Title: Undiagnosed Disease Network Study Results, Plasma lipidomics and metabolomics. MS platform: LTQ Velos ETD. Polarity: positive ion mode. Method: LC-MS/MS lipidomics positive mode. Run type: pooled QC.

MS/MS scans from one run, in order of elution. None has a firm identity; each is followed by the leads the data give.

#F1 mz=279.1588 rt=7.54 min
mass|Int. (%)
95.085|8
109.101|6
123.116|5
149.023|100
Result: [M+H]+ of C16H22O4; a weak lead is Dibutyl phthalate, CCCCOC(=O)c1ccccc1C(=O)OCCCC or something close to it. Class: Benzene and substituted derivatives.
Peaks:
  95.085 = C7H11+
  109.101 = C8H13+
  123.116 = C9H15+
  149.023 = C8H5O3+
Candidates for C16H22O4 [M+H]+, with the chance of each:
  Dibutyl phthalate, CCCCOC(=O)c1ccccc1C(=O)OCCCC (51%)
  Diisobutyl phthalate, CC(C)COC(=O)c1ccccc1C(=O)OCC(C)C (7%)
  MEHP, CCCCC(CC)COC(=O)c1ccccc1C(=O)O (5%)
  other (37%)

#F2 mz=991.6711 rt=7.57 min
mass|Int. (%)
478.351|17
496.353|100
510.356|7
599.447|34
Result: Ion formula C48H101N2O14P2+; adduct and structure open. A better scan would help confirm this.
Peaks:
  478.351 = C28H48NO5+
  496.353 = C28H51NO4P+
  599.447 = C29H63N2O10+

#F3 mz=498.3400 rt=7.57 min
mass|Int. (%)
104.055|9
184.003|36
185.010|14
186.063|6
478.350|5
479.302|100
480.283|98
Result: Ion formula probably C27H48NO7+. A better scan would help confirm this. Much of the strong signal is not assigned to this ion.

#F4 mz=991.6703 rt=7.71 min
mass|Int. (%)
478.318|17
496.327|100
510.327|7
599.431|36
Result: Ion formula C48H101N2O14P2+; adduct and structure open. A better scan would help confirm this.
Peaks:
  599.431 = C29H65N2O6P2+

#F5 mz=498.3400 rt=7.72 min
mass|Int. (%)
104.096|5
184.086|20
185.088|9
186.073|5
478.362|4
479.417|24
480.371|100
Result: Ion formula probably C27H48NO7+. A better scan would help confirm this. Much of the strong signal is not assigned to this ion.

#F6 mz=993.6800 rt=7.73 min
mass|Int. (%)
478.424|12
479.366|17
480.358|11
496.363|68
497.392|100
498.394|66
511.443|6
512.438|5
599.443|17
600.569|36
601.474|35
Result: Ion formula probably C48H101N2O14P2+. The selected precursor is its M+2 isotope peak.

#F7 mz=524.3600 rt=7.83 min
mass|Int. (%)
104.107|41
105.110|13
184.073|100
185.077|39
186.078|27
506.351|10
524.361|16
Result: Ion formula probably C26H53NO7P+. The selected precursor is its M+2 isotope peak.

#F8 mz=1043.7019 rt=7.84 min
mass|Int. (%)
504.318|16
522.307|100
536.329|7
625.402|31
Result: Ion formula C52H105N2O14P2+; adduct and structure open. A better scan would help confirm this. Much of the strong signal is not assigned to this ion.

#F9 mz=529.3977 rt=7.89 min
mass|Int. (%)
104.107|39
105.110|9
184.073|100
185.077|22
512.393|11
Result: Small ions: 104.107 C5H14NO+. Candidate ion formulas, none certain: C25H58N2O7P+ (score 0.12, explains 86%).

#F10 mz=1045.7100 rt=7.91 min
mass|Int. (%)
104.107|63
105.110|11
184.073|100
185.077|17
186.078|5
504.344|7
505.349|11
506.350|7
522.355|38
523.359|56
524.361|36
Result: Ion formula C52H105N2O14P2+; adduct and structure open. The selected precursor is its M+2 isotope peak.

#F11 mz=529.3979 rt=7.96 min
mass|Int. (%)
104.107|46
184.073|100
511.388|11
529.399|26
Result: Neutral losses: H2O to 511.388. Candidate ion formulas, none certain: C32H53N2O4+ (score 0.77, explains 90%). Top candidate: [M+H]+ of C32H52N2O4. If C32H53N2O4+: assigned ions: 511.388 C32H51N2O3+, 104.107 C5H14NO+.

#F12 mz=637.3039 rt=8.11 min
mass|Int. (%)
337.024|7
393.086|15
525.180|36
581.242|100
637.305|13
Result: Ion formula probably C33H51O8P2+. Another ion of the same compound would help confirm this.
Peaks:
  337.024 = C11H15O8P2+
  393.086 = C15H23O8P2+
  525.180 = C25H35O8P2+
  581.242 = C29H43O8P2+
  637.305 = C33H51O8P2+ precursor

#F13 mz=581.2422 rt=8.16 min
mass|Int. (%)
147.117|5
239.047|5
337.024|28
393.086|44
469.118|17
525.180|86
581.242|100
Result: Neutral losses: C4H8 to 525.180. Small ions: 147.117 C11H15+. Candidate ion formulas, none certain: C30H37N4O6S+ (score 0.10, explains 100%).

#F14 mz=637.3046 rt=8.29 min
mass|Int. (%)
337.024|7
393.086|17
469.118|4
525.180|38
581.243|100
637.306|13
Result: Neutral losses: C4H8 to 581.243. Candidate ion formulas, none certain: C29H49O15+ (score 0.77, explains 92%). Top candidate: [M+H]+ of C29H48O15. If C29H49O15+: fragments: 581.243 C25H41O15+, 525.180 C21H33O15+, 469.118 C17H25O15+, 393.086 C11H21O15+, 337.024 C7H13O15+.

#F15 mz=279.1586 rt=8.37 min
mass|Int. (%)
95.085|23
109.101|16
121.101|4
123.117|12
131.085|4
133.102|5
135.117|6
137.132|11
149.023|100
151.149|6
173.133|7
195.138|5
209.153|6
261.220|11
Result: Likely formula C16H22O4 ([M+H]+, ion C16H23O4+). Class: Benzene and substituted derivatives. A better scan would help confirm this.
Peaks:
  95.085 = C7H11+
  109.101 = C8H13+
  121.101 = C9H13+
  123.117 = C9H15+
  131.085 = C10H11+
  133.102 = C10H13+
  135.117 = C10H15+
  137.132 = C10H17+
  149.023 = C8H5O3+
  151.149 = C11H19+
  173.133 = C13H17+
  195.138 = C12H19O2+
  209.153 = C13H21O2+
Candidates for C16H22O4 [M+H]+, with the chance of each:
  Diisobutyl phthalate, CC(C)COC(=O)c1ccccc1C(=O)OCC(C)C (27%)
  Dibutyl phthalate, CCCCOC(=O)c1ccccc1C(=O)OCCCC (6%)
  Octyl hydrogen phthalate, CCCCCCCCOC(=O)c1ccccc1C(=O)O (6%)
  other (61%)

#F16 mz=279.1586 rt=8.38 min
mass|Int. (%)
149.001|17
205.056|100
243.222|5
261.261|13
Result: Ion formula C16H23O4+; adduct and structure open. A better scan would help confirm this. Much of the strong signal is not assigned to this ion.

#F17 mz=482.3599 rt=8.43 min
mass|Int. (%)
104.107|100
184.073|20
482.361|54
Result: Likely the lipid LPC O-16:0 (C24H52NO6P, [M+H]+).
Peaks:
  104.107 = C5H14NO+
  184.073 = C5H15NO4P+
  482.361 = C24H53NO6P+ precursor

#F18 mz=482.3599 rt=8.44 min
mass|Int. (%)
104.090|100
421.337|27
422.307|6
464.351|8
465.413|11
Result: Ion formula C24H53NO6P+; adduct and structure open. A better scan would help confirm this.

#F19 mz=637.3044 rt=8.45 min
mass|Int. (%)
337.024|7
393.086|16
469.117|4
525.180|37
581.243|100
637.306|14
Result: Neutral losses: C4H8 to 581.243. Candidate ion formulas, none certain: C29H49O15+ (score 0.72, explains 93%). Top candidate: [M+H]+ of C29H48O15. If C29H49O15+: main product ions: 581.243 C25H41O15+, 525.180 C21H33O15+, 469.117 C17H25O15+, 393.086 C11H21O15+, 337.024 C7H13O15+.

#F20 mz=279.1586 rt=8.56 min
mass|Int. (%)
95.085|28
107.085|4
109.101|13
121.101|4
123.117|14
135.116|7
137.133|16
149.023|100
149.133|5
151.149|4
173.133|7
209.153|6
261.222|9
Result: Likely formula C16H22O4 ([M+H]+, ion C16H23O4+). Class: Benzene and substituted derivatives.
Peaks:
  95.085 = C7H11+
  107.085 = C8H11+
  109.101 = C8H13+
  121.101 = C9H13+
  123.117 = C9H15+
  135.116 = C10H15+
  137.133 = C10H17+
  149.023 = C8H5O3+
  149.133 = C11H17+
  151.149 = C11H19+
  173.133 = C13H17+
  209.153 = C13H21O2+
Candidates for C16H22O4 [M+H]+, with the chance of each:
  Dibutyl phthalate, CCCCOC(=O)c1ccccc1C(=O)OCCCC (30%)
  Diisobutyl phthalate, CC(C)COC(=O)c1ccccc1C(=O)OCC(C)C (10%)
  MEHP, CCCCC(CC)COC(=O)c1ccccc1C(=O)O (4%)
  other (56%)

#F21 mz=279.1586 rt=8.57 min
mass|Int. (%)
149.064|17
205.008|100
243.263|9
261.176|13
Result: Ion formula C16H23O4+; adduct and structure open. A better scan would help confirm this. Much of the strong signal is not assigned to this ion.

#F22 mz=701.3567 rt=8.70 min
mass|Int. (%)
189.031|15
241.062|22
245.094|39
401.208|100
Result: Ion formula probably C35H59O10P2+.
Peaks:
  189.031 = C7H10O4P+
  241.062 = C11H14O4P+
  245.094 = C11H18O4P+
  401.208 = C20H34O6P+

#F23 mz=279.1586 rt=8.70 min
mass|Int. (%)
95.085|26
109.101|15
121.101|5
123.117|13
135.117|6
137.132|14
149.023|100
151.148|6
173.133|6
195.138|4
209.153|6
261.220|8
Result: Likely formula C16H22O4 ([M+H]+, ion C16H23O4+). Class: Benzene and substituted derivatives.
Peaks:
  95.085 = C7H11+
  109.101 = C8H13+
  121.101 = C9H13+
  123.117 = C9H15+
  135.117 = C10H15+
  137.132 = C10H17+
  149.023 = C8H5O3+
  151.148 = C11H19+
  173.133 = C13H17+
  195.138 = C12H19O2+
  209.153 = C13H21O2+
Candidates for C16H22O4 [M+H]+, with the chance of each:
  Dibutyl phthalate, CCCCOC(=O)c1ccccc1C(=O)OCCCC (30%)
  Diisobutyl phthalate, CC(C)COC(=O)c1ccccc1C(=O)OCC(C)C (10%)
  MEHP, CCCCC(CC)COC(=O)c1ccccc1C(=O)O (4%)
  other (56%)

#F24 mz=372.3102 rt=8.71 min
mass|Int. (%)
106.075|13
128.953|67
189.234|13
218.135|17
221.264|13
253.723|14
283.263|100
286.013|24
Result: Ion formula C21H42NO4+; adduct and structure open.

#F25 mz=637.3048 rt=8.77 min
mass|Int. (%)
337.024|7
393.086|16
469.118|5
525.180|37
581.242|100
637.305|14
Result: Neutral losses: C4H8 to 581.242. Candidate ion formulas, none certain: C29H49O15+ (score 0.77, explains 93%). Top candidate: [M+H]+ of C29H48O15. If C29H49O15+: main product ions: 581.242 C25H41O15+, 525.180 C21H33O15+, 469.118 C17H25O15+, 393.086 C11H21O15+, 337.024 C7H13O15+.
